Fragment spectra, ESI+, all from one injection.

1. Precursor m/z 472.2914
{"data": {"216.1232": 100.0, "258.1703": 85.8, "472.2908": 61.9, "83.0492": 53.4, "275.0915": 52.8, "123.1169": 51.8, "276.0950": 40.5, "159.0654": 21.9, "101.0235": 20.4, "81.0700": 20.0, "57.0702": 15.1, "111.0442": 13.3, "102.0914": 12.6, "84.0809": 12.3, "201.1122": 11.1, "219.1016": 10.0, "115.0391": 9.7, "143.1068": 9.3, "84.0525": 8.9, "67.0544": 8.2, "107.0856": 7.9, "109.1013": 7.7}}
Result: Tentative composition C24H42NO8+. This scan alone may not settle the call. (p = 0.76). Retention 4.5 min.
Fragment ions: m/z 57.0702 C4H9+; m/z 67.0544 C5H7+; m/z 81.0700 C6H9+; m/z 83.0492 C5H7O+; m/z 84.0809 C5H10N+; m/z 101.0235 C4H5O3+; m/z 102.0914 C5H12NO+; m/z 107.0856 C8H11+; m/z 109.1013 C8H13+; m/z 111.0442 C6H7O2+; m/z 115.0391 C5H7O3+; m/z 123.1169 C9H15+; m/z 143.1068 C8H15O2+; m/z 159.0654 C7H11O4+; m/z 201.1122 C10H17O4+; m/z 216.1232 C10H18NO4+; m/z 219.1016 C13H15O3+; m/z 258.1703 C13H24NO4+; m/z 472.2908 precursor

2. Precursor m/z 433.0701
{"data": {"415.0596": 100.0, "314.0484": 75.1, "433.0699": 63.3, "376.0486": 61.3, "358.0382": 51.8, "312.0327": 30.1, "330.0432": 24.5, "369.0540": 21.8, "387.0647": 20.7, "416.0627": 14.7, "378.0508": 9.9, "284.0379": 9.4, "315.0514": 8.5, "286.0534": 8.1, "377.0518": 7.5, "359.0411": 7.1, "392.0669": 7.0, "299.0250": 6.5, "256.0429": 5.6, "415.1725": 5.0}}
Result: Reads as iron adduct ion (FeC18H21N2O7+). (p = 0.57). Retention 4.5 min.

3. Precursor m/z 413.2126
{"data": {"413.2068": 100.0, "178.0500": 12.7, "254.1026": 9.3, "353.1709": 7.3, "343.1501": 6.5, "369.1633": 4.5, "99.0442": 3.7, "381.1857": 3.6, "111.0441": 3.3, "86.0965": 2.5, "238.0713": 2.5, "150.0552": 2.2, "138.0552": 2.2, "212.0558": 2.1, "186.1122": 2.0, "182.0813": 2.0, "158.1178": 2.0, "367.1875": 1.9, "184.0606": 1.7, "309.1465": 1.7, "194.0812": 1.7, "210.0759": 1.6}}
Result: Neutral losses: CH4O to 381.1857. Fragments with one fitting formula: 158.1178 C8H16NO2+, 138.0552 C7H8NO2+, 111.0441 C6H7O2+, 99.0442 C5H7O2+, 86.0965 C5H12N+. Retention 4.4 min.

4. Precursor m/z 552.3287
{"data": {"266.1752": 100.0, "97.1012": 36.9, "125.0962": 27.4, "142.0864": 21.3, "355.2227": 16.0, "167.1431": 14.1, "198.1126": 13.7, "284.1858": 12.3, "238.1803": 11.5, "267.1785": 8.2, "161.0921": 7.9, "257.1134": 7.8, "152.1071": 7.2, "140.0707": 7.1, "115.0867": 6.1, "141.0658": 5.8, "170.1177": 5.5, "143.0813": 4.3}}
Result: Fragments with one fitting formula: 170.1177 C9H16NO2+, 167.1431 C11H19O+, 161.0921 C6H13N2O3+, 152.1071 C9H14NO+, 142.0864 C7H12NO2+, 141.0658 C6H9N2O2+, 140.0707 C7H10NO2+, 125.0962 C8H13O+, 115.0867 C5H11N2O+, 97.1012 C7H13+. Formula candidates: C28H46N3O8+, score 0.42. Retention 4.5 min.

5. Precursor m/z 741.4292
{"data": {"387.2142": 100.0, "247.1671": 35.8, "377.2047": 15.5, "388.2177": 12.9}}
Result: Formula candidates: C39H62N2NaO10+, score 0.16. Retention 4.5 min.

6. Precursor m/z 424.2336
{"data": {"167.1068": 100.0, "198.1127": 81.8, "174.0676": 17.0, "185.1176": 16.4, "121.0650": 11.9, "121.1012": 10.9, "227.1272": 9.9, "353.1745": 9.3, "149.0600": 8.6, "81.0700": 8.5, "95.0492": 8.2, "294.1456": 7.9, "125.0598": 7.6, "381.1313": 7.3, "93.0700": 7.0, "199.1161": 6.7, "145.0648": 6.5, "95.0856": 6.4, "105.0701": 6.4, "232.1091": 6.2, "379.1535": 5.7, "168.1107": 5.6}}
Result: Tentative composition C22H34NO7+. This ion alone may not settle the call. (p = 0.67). Retention 4.3 min.
Fragment ions: m/z 81.0700 C6H9+; m/z 93.0700 C7H9+; m/z 95.0492 C6H7O+; m/z 95.0856 C7H11+; m/z 105.0701 C8H9+; m/z 121.0650 C8H9O+; m/z 125.0598 C7H9O2+; m/z 145.0648 C10H9O+; m/z 149.0600 C9H9O2+; m/z 167.1068 C10H15O2+; m/z 174.0676 C11H10O2+•; m/z 185.1176 C10H17O3+; m/z 198.1127 C10H16NO3+; m/z 227.1272 C12H19O4+; m/z 353.1745 C22H25O4+ (H9NO3 lost)

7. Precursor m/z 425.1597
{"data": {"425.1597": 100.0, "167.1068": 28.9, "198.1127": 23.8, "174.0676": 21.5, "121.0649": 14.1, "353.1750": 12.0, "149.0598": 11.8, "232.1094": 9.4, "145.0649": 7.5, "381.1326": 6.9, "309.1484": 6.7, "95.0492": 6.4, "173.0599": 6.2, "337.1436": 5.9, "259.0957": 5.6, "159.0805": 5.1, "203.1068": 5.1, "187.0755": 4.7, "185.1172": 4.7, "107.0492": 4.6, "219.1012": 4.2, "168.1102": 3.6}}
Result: Ion C24H25O7+, likely [M+H]+ of C24H24O7; structure open. (p = 0.76). Retention 4.3 min.
Fragment ions: m/z 95.0492 C6H7O+; m/z 107.0492 C7H7O+; m/z 121.0649 C8H9O+; m/z 145.0649 C10H9O+; m/z 149.0598 C9H9O2+; m/z 159.0805 C11H11O+; m/z 167.1068 C10H15O2+; m/z 173.0599 C11H9O2+; m/z 174.0676 C11H10O2+•; m/z 185.1172 C10H17O3+; m/z 187.0755 C12H11O2+; m/z 203.1068 C13H15O2+; m/z 219.1012 C13H15O3+; m/z 232.1094 C14H16O3+•; m/z 259.0957 C15H15O4+; m/z 309.1484 C20H21O3+; m/z 337.1436 C21H21O4+ (C3H4O3 lost); m/z 353.1750 C22H25O4+ (C2O3 lost); m/z 381.1326 C22H21O6+ (C2H4O lost); m/z 425.1597 precursor

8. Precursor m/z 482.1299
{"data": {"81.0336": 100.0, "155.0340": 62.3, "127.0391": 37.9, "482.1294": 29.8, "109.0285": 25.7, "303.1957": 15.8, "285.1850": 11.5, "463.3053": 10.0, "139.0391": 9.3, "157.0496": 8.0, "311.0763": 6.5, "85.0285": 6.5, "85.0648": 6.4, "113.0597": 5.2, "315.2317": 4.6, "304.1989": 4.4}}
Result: Tentative composition C21H24NO12+. (p = 0.53). Retention 4.4 min.
Fragment ions: m/z 81.0336 C5H5O+; m/z 85.0285 C4H5O2+; m/z 85.0648 C5H9O+; m/z 109.0285 C6H5O2+; m/z 113.0597 C6H9O2+; m/z 127.0391 C6H7O3+; m/z 139.0391 C7H7O3+; m/z 155.0340 C7H7O4+; m/z 157.0496 C7H9O4+; m/z 311.0763 C14H15O8+; m/z 482.1294 precursor
Possible structures for C21H20O12 [M+NH4]+ (probability): O=C(OC1CC(O)(C(=O)O)CC(OC(=O)c2ccc(O)c(O)c2)C1O)c1ccc(O)c(O)c1 0.10; O=C(OC1CC(O)(C(=O)O)CC(O)C1OC(=O)c1ccc(O)c(O)c1)c1ccc(O)c(O)c1 0.06; other 0.84

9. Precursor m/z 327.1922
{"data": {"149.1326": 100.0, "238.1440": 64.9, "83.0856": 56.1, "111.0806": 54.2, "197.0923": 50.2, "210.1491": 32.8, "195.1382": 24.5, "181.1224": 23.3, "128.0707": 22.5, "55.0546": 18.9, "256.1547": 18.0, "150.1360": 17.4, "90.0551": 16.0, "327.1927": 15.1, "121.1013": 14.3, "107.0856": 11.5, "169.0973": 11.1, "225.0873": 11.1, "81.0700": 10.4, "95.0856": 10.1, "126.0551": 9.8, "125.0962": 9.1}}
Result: Fragments with one fitting formula: 169.0973 C8H13N2O2+, 149.1326 C11H17+, 128.0707 C6H10NO2+, 126.0551 C6H8NO2+, 125.0962 C8H13O+, 111.0806 C7H11O+, 107.0856 C8H11+, 95.0856 C7H11+, 90.0551 C3H8NO2+, 83.0856 C6H11+, 81.0700 C6H9+, 55.0546 C4H7+. Formula candidates: C16H27N2O5+, score 0.22. Retention 4.4 min.

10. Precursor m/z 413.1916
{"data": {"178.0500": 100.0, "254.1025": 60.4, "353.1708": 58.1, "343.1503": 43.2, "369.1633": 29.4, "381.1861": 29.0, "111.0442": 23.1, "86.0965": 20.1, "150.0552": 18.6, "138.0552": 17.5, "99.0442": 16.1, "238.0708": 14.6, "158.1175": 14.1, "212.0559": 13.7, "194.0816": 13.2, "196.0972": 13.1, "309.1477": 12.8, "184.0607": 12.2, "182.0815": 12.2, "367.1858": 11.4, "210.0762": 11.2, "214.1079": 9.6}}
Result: Neutral losses: CH2O2 to 367.1858, C2H4O2 to 353.1708. Formula candidates: C19H29N2O8+, score 0.72. Top candidate: [M+H]+ of C19H28N2O8. If C19H29N2O8+: assigned ions: 367.1858 C18H27N2O6+, 353.1708 C17H25N2O6+, 343.1503 C15H23N2O7+, 254.1025 C12H16NO5+, 238.0708 C11H12NO5+, 214.1079 C10H16NO4+, 212.0559 C9H10NO5+, 210.0762 C10H12NO4+, 196.0972 C10H14NO3+, 194.0816 C10H12NO3+, 184.0607 C8H10NO4+, 182.0815 C9H12NO3+, 178.0500 C9H8NO3+, 158.1175 C8H16NO2+, 150.0552 C8H8NO2+, 138.0552 C7H8NO2+, 111.0442 C6H7O2+, 99.0442 C5H7O2+, 86.0965 C5H12N+. Retention 4.3 min.

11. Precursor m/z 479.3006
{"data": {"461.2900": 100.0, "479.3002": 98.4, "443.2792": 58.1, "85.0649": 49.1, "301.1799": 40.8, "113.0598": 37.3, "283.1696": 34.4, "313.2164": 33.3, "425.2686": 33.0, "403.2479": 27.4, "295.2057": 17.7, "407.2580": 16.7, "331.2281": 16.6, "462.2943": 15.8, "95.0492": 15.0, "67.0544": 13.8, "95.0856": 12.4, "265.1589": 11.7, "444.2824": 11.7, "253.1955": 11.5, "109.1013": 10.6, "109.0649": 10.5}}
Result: Ion C27H43O7+, likely [M+H]+ of C27H42O7; structure open. (p = 0.85). Retention 4.5 min.
Fragment ions: m/z 67.0544 C5H7+; m/z 85.0649 C5H9O+; m/z 95.0492 C6H7O+; m/z 95.0856 C7H11+; m/z 109.0649 C7H9O+; m/z 109.1013 C8H13+; m/z 113.0598 C6H9O2+; m/z 253.1955 C19H25+; m/z 301.1799 C19H25O3+; m/z 313.2164 C21H29O2+; m/z 403.2479 C24H35O5+ (C3H8O2 lost); m/z 407.2580 C27H35O3+ (H8O4 lost); m/z 425.2686 C27H37O4+ (3 H2O lost); m/z 443.2792 C27H39O5+ (2 H2O lost); m/z 461.2900 C27H41O6+ (H2O lost); m/z 479.3002 precursor

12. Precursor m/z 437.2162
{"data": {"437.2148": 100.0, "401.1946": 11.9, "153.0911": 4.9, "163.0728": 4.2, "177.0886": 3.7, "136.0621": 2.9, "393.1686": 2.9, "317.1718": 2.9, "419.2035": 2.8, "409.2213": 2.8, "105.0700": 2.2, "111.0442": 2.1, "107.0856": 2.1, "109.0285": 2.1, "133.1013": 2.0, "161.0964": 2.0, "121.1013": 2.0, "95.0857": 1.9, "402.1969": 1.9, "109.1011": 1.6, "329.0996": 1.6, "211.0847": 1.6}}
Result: Tentative composition C21H34NaO8+. This scan alone may not settle the call. (p = 0.85). Retention 4.5 min.
Fragment ions: m/z 95.0857 C7H11+; m/z 105.0700 C8H9+; m/z 107.0856 C8H11+; m/z 109.0285 C6H5O2+; m/z 109.1011 C8H13+; m/z 111.0442 C6H7O2+; m/z 133.1013 C10H13+; m/z 153.0911 C9H13O2+; m/z 161.0964 C11H13O+; m/z 163.0728 C8H12NaO2+; m/z 177.0886 C9H14NaO2+; m/z 317.1718 C17H26NaO4+; m/z 409.2213 C20H34NaO7+ (CO lost); m/z 419.2035 C21H32NaO7+ (H2O lost); m/z 437.2148 precursor

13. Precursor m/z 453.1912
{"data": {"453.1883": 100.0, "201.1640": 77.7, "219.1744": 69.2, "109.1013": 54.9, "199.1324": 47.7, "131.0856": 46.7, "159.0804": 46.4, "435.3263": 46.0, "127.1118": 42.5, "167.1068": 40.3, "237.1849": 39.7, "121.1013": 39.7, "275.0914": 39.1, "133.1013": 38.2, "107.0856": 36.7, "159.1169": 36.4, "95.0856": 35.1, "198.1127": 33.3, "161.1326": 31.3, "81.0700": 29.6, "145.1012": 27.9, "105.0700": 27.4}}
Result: Formula candidates: C26H29O7+, score 0.88. If C26H29O7+: fragments: 275.0914 C15H15O5+, 219.1744 C15H23O+, 201.1640 C15H21+, 199.1324 C11H19O3+, 167.1068 C10H15O2+, 161.1326 C12H17+, 159.1169 C12H15+, 159.0804 C11H11O+, 145.1012 C11H13+, 133.1013 C10H13+, 131.0856 C10H11+, 127.1118 C8H15O+, 109.1013 C8H13+, 107.0856 C8H11+, 105.0700 C8H9+, 95.0856 C7H11+, 81.0700 C6H9+. Retention 4.4 min.

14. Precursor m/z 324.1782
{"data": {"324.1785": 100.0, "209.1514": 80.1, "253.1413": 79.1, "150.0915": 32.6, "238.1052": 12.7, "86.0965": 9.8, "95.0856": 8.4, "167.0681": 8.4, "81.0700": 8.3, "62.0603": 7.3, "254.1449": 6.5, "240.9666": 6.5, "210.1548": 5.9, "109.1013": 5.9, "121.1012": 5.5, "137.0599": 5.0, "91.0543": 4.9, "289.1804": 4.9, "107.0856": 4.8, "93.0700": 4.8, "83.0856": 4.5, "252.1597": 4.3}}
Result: Ion C15H27NNaO5+, likely [M+Na]+ of C15H27NO5; structure open. (p = 0.79). Retention 4.4 min.
Fragment ions: m/z 62.0603 C2H8NO+; m/z 81.0700 C6H9+; m/z 83.0856 C6H11+; m/z 86.0965 C5H12N+; m/z 91.0543 C7H7+; m/z 93.0700 C7H9+; m/z 95.0856 C7H11+; m/z 107.0856 C8H11+; m/z 109.1013 C8H13+; m/z 137.0599 C8H9O2+; m/z 150.0915 C9H12NO+; m/z 167.0681 C7H12NaO3+; m/z 209.1514 C11H22NaO2+; m/z 238.1052 C10H17NNaO4+ (C5H10O lost); m/z 252.1597 C14H22NO3+ (CH5NaO2 lost); m/z 253.1413 C12H22NaO4+ (C3H5NO lost); m/z 324.1785 precursor
Possible structures for C15H27NO5 [M+Na]+ (probability): CC(NC(=O)C(C)C1CCC(CC(O)C(C)C)O1)C(=O)O (in silico) 0.06; CCC(O)C(C)C1CCC(C(C)C(=O)NC(C)C(=O)O)O1 (in silico) 0.05; other 0.89

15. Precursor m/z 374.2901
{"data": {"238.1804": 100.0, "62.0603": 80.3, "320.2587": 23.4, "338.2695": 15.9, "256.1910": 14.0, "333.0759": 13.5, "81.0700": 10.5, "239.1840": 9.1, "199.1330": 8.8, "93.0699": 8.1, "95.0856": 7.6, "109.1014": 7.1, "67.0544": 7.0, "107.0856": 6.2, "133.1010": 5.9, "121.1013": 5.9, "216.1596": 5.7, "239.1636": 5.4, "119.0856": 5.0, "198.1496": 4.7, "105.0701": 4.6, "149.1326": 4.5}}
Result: Ion C20H40NO5+, likely [M+H]+ of C20H39NO5; structure open. Likely class: Organonitrogen compounds. (p = 0.96). Retention 4.4 min.
Fragment ions: m/z 62.0603 C2H8NO+; m/z 67.0544 C5H7+; m/z 81.0700 C6H9+; m/z 93.0699 C7H9+; m/z 95.0856 C7H11+; m/z 105.0701 C8H9+; m/z 107.0856 C8H11+; m/z 109.1014 C8H13+; m/z 119.0856 C9H11+; m/z 133.1010 C10H13+; m/z 149.1326 C11H17+; m/z 198.1496 C11H20NO2+; m/z 199.1330 C11H19O3+; m/z 216.1596 C11H22NO3+; m/z 256.1910 C14H26NO3+; m/z 320.2587 C20H34NO2+ (3 H2O lost); m/z 338.2695 C20H36NO3+ (2 H2O lost)

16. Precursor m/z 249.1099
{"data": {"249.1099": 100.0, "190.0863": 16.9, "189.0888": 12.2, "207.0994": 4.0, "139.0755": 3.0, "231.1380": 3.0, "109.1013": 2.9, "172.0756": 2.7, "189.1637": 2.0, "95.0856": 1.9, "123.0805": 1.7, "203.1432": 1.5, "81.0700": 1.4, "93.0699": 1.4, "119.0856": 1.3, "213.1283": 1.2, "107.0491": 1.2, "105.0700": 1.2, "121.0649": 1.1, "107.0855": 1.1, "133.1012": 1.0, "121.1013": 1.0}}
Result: Ion C12H18NaO4+, likely [M+Na]+ of C12H18O4; structure open. This ion alone may not settle the call. (p = 0.90). Retention 4.3 min.
Fragment ions: m/z 81.0700 C6H9+; m/z 93.0699 C7H9+; m/z 95.0856 C7H11+; m/z 105.0700 C8H9+; m/z 107.0491 C7H7O+; m/z 107.0855 C8H11+; m/z 109.1013 C8H13+; m/z 119.0856 C9H11+; m/z 121.0649 C8H9O+; m/z 123.0805 C8H11O+; m/z 133.1012 C10H13+; m/z 139.0755 C8H11O2+; m/z 189.0888 C10H14NaO2+ (C2H4O2 lost); m/z 207.0994 C10H16NaO3+ (C2H2O lost); m/z 249.1099 precursor

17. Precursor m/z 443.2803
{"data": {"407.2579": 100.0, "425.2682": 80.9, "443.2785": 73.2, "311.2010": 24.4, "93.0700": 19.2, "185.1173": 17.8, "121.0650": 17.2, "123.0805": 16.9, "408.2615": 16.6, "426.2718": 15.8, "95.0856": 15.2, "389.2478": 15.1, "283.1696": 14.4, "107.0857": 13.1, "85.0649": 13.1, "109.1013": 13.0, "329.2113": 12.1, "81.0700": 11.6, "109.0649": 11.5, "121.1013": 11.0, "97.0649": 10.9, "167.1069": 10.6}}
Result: Ion C27H39O5+, likely [M+H]+ of C27H38O5; structure open. (p = 0.81). Retention 4.3 min.
Fragment ions: m/z 81.0700 C6H9+; m/z 85.0649 C5H9O+; m/z 93.0700 C7H9+; m/z 95.0856 C7H11+; m/z 97.0649 C6H9O+; m/z 107.0857 C8H11+; m/z 109.0649 C7H9O+; m/z 109.1013 C8H13+; m/z 121.0650 C8H9O+; m/z 123.0805 C8H11O+; m/z 167.1069 C10H15O2+; m/z 185.1173 C10H17O3+; m/z 283.1696 C19H23O2+; m/z 311.2010 C21H27O2+; m/z 329.2113 C21H29O3+; m/z 389.2478 C27H33O2+ (3 H2O lost); m/z 407.2579 C27H35O3+ (2 H2O lost); m/z 425.2682 C27H37O4+ (H2O lost); m/z 443.2785 precursor
Possible structures for C27H38O5 [M+H]+ (probability): CC1CCC2(OC1)OC1CC3C4CC=C5CC(=O)CCC5(C)C4CC(=O)C3(C)C1(O)C2C 0.13; other 0.87

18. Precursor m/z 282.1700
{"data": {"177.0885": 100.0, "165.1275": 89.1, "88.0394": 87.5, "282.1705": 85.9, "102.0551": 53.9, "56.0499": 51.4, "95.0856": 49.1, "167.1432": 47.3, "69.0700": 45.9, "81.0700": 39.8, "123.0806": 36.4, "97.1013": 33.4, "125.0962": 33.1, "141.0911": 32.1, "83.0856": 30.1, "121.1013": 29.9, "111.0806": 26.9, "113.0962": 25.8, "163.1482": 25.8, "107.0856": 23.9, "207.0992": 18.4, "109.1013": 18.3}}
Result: Ion formula C15H24NO4+; adduct and structure open. (p = 0.91). Retention 4.5 min.
Fragment ions: m/z 56.0499 C3H6N+; m/z 69.0700 C5H9+; m/z 81.0700 C6H9+; m/z 83.0856 C6H11+; m/z 88.0394 C3H6NO2+; m/z 95.0856 C7H11+; m/z 97.1013 C7H13+; m/z 102.0551 C4H8NO2+; m/z 107.0856 C8H11+; m/z 109.1013 C8H13+; m/z 111.0806 C7H11O+; m/z 113.0962 C7H13O+; m/z 123.0806 C8H11O+; m/z 125.0962 C8H13O+; m/z 141.0911 C8H13O2+; m/z 163.1482 C12H19+; m/z 165.1275 C11H17O+; m/z 167.1432 C11H19O+; m/z 282.1705 precursor

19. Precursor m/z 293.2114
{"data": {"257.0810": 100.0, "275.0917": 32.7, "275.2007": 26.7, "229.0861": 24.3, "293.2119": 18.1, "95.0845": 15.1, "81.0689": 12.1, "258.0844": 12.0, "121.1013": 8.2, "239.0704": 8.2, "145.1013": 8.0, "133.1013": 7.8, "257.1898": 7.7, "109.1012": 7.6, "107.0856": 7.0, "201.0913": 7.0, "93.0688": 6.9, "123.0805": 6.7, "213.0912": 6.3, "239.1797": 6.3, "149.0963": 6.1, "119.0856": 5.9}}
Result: Ion formula C18H29O3+; adduct and structure open. Much of the strong signal is not assigned to this ion. Retention 4.4 min.

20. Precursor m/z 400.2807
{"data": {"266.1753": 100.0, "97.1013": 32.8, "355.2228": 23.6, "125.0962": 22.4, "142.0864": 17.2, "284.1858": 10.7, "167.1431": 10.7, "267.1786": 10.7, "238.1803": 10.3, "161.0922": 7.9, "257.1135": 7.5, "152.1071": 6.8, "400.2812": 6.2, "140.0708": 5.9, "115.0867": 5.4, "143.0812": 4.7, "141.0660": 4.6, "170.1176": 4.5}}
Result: Neutral losses: C2H7N to 355.2228. Formula candidates: C20H38N3O5+, score 0.62. Top candidate: [M+H]+ of C20H37N3O5. If C20H38N3O5+: peaks explained: 355.2228 C18H31N2O5+, 284.1858 C15H26NO4+, 266.1753 C15H24NO3+, 257.1135 C11H17N2O5+, 238.1803 C14H24NO2+, 170.1176 C9H16NO2+, 167.1431 C11H19O+, 161.0922 C6H13N2O3+, 152.1071 C9H14NO+, 143.0812 C6H11N2O2+, 142.0864 C7H12NO2+, 141.0660 C6H9N2O2+, 140.0708 C7H10NO2+, 125.0962 C8H13O+, 115.0867 C5H11N2O+, 97.1013 C7H13+. Retention 4.5 min.

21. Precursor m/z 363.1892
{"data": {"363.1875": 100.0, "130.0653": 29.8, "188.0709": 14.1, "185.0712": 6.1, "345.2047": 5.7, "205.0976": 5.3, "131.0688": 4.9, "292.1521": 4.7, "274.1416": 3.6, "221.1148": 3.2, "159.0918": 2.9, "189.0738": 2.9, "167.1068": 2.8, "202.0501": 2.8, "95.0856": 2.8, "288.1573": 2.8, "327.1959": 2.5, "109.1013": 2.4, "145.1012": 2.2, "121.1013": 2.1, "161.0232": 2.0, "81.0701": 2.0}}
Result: Ion C17H28N2NaO5+, likely [M+Na]+ of C17H28N2O5; structure open. This scan alone may not settle the call. (p = 0.86). Retention 4.5 min.
Fragment ions: m/z 81.0701 C6H9+; m/z 95.0856 C7H11+; m/z 109.1013 C8H13+; m/z 130.0653 C9H8N+; m/z 145.1012 C11H13+; m/z 159.0918 C10H11N2+; m/z 161.0232 C9H5O3+; m/z 167.1068 C10H15O2+; m/z 185.0712 C11H9N2O+; m/z 188.0709 C11H10NO2+; m/z 205.0976 C11H13N2O2+; m/z 221.1148 C11H18NaO3+; m/z 274.1416 C14H21NNaO3+ (C3H7NO2 lost); m/z 288.1573 C15H23NNaO3+ (C2H5NO2 lost); m/z 292.1521 C14H23NNaO4+ (C3H5NO lost); m/z 363.1875 precursor
Possible structures for C17H28N2O5 [M+Na]+ (probability): CCCCCCC=CC=C(CCCC(=O)NC(C)C(=O)O)[N+](=O)[O-] (in silico) 0.11; CC(NC(=O)C(N)CC(=O)OC1C2(C)CCC(C2)C1(C)C)C(=O)O 0.03; other 0.86

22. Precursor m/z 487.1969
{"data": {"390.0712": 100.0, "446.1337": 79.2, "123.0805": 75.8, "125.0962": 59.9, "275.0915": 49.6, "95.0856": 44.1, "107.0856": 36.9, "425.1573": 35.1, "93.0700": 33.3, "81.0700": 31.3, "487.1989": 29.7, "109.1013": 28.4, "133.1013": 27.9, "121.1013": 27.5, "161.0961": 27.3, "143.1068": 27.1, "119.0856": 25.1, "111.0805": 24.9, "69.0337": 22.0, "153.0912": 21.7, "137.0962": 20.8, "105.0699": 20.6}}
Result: Ion C26H31O9+, likely [M+H]+ of C26H30O9; structure open. This scan alone may not settle the call. (p = 0.70). Retention 4.4 min.
Fragment ions: m/z 69.0337 C4H5O+; m/z 81.0700 C6H9+; m/z 93.0700 C7H9+; m/z 95.0856 C7H11+; m/z 105.0699 C8H9+; m/z 107.0856 C8H11+; m/z 109.1013 C8H13+; m/z 111.0805 C7H11O+; m/z 119.0856 C9H11+; m/z 123.0805 C8H11O+; m/z 125.0962 C8H13O+; m/z 133.1013 C10H13+; m/z 137.0962 C9H13O+; m/z 143.1068 C8H15O2+; m/z 153.0912 C9H13O2+; m/z 161.0961 C11H13O+; m/z 275.0915 C15H15O5+; m/z 487.1989 precursor

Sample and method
Source: Alternaria
MS platform: Q Exactive
Preparation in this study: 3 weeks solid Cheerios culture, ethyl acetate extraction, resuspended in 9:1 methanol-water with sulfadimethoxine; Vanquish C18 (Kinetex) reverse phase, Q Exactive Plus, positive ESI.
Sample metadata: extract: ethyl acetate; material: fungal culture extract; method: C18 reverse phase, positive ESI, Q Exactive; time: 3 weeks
Study: Chemical and Genetic Fungal Diversity
